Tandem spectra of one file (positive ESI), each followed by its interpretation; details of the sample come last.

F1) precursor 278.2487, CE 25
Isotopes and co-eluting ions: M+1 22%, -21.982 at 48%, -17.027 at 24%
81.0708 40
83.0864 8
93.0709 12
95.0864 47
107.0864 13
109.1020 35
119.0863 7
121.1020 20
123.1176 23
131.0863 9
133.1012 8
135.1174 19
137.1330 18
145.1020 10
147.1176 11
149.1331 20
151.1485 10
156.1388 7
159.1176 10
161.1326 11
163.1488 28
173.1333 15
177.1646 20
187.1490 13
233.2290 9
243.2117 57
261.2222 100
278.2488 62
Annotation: Composition C18H32NO+; not identified further. (p = 0.96). Elutes at 1.4 min.
Peak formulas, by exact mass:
- m/z 278.2488 C18H32NO+ (precursor)
- m/z 233.2290 C17H29+ (loss of CH3NO)
- m/z 177.1646 C13H21+ (loss of C5H11NO)
- m/z 163.1488 C12H19+ (loss of C6H13NO)
- m/z 156.1388 C9H18NO+ (loss of C9H14)
- m/z 151.1485 C11H19+ (loss of C7H13NO)
- m/z 149.1331 C11H17+ (loss of C7H15NO)
- m/z 147.1176 C11H15+ (loss of C7H17NO)
- m/z 145.1020 C11H13+ (loss of C7H19NO)
- m/z 137.1330 C10H17+ (loss of C8H15NO)
- m/z 135.1174 C10H15+ (loss of C8H17NO)
- m/z 131.0863 C10H11+ (loss of C8H21NO)
- m/z 123.1176 C9H15+ (loss of C9H17NO)
- m/z 119.0863 C9H11+ (loss of C9H21NO)
- m/z 109.1020 C8H13+ (loss of C10H19NO)
- m/z 107.0864 C8H11+ (loss of C10H21NO)
- m/z 95.0864 C7H11+ (loss of C11H21NO)
- m/z 93.0709 C7H9+ (loss of C11H23NO)
- m/z 83.0864 C6H11+ (loss of C12H21NO)
- m/z 81.0708 C6H9+ (loss of C12H23NO)

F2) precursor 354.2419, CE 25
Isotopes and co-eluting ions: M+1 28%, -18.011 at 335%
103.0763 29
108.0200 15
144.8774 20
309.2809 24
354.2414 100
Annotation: Composition C18H37KNO3+; not identified further. This ion alone may not settle the call. Elutes at 1.4 min.

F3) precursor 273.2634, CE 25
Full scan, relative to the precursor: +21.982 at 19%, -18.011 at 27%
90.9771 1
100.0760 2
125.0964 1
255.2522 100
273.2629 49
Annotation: Composition C16H34NO2+; not identified further. What was isolated is the M+1 isotope of that ion. Elutes at 1.4 min.

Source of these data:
Mass spectrometer: Thermo Q Exactive Plus Orbitrap
Study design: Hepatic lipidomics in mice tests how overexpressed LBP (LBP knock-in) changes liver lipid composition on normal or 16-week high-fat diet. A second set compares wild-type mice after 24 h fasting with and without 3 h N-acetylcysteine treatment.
Run type: pooled QC
Method: positive mode, reversed phase C18
This injection: chromatography: Reversed phase; ACQUITY UPLC CSH C18 (100 x 2.1mm,1.7um); material: Liver
Study: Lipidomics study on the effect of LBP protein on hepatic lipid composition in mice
